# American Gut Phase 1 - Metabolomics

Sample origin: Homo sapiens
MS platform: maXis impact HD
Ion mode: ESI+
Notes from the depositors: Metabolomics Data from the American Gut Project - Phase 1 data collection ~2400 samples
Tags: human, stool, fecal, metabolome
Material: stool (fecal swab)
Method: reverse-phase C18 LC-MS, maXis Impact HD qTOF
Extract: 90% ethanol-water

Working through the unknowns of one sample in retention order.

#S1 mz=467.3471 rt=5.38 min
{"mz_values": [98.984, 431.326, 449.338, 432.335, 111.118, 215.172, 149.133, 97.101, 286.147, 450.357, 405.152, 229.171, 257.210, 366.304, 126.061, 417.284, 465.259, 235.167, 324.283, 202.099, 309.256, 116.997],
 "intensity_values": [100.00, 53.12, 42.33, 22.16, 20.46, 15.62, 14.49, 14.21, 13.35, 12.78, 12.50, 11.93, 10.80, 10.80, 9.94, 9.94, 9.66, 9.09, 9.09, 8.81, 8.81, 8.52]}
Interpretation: Precursor loses H2O to 449.338, 2 H2O to 431.326. Low-mass fragments fit 149.133 C11H17+, 111.118 C8H15+, 97.101 C7H13+. No formula scored well. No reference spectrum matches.

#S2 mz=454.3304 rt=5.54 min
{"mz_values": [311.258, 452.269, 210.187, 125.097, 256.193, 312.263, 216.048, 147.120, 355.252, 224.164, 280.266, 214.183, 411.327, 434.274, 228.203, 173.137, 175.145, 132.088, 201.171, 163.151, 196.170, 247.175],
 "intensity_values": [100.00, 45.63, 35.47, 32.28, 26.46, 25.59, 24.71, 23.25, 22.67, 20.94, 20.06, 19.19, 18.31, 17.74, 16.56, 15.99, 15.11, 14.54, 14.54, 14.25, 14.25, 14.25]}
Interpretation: Precursor loses HNCO to 411.327. Low-mass fragments fit 125.097 C8H13O+. No formula scored well. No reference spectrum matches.

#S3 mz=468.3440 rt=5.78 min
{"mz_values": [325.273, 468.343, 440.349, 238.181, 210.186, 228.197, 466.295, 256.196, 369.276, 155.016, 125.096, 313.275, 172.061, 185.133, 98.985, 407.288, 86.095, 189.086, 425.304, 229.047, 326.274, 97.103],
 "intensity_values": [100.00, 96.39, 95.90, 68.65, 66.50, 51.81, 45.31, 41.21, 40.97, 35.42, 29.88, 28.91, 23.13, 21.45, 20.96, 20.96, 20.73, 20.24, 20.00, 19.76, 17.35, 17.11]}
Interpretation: Tentatively Xefoampeptide D, CCCCC1CC(=O)NC(CC(C)C)C(=O)NC(CC(C)C)C(=O)NC(C(C)(C)C)C(=O)O1 or a related isomer (C25H45N3O5, [M+H]+). Confidence 0.58.
Peaks: 125.096 C8H13O+ | 172.061 C7H10NO4+ | 185.133 C14H17+ | 210.186 C13H24NO+ | 228.197 C13H26NO2+ | 238.181 C14H24NO2+ | 313.275 C19H37O3+ | 369.276 C20H37N2O4+ (loss of C5H9NO) | 425.304 C23H41N2O5+ (loss of C2H5N) | 440.349 C24H46N3O4+ (loss of CO) | 468.343 C25H46N3O5+ precursor
Structure candidates for C25H45N3O5 [M+H]+, most likely first: 0.41 Xefoampeptide D, CCCCC1CC(=O)NC(CC(C)C)C(=O)NC(CC(C)C)C(=O)NC(C(C)(C)C)C(=O)O1 | 0.59 none of these

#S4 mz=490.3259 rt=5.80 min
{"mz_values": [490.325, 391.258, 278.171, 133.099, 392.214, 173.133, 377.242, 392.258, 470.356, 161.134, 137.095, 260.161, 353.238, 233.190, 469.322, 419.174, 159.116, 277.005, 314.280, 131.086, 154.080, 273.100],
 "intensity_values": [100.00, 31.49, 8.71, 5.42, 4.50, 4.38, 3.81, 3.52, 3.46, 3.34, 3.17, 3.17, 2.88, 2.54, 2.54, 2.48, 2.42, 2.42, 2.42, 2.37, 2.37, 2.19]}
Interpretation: Tentative composition C25H45N3NaO5+. Confidence 0.59.
Peaks: 131.086 C10H11+ | 137.095 C7H14NaO+ | 159.116 C12H15+ | 173.133 C13H17+ | 260.161 C11H22N3O4+ | 278.171 C11H24N3O5+ | 314.280 C17H36N3O2+ | 377.242 C19H34N2NaO4+ | 391.258 C20H36N2NaO4+ (loss of C5H9NO) | 490.325 C25H45N3NaO5+ precursor

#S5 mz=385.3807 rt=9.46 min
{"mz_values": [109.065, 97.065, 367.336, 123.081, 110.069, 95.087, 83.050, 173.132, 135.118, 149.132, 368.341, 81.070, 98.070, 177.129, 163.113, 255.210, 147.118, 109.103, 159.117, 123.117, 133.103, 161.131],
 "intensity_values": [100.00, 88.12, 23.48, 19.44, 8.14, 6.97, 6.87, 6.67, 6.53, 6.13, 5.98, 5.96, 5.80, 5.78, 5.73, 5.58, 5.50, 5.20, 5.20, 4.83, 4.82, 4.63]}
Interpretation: Low-mass fragments fit 173.132 C13H17+, 163.113 C11H15O+, 159.117 C12H15+, 147.118 C11H15+, 135.118 C10H15+, 97.065 C6H9O+, 95.087 C7H11+, 83.050 C5H7O+, 81.070 C6H9+. Candidate ion formulas, none certain: C23H49N2O2+ 0.17. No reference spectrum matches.
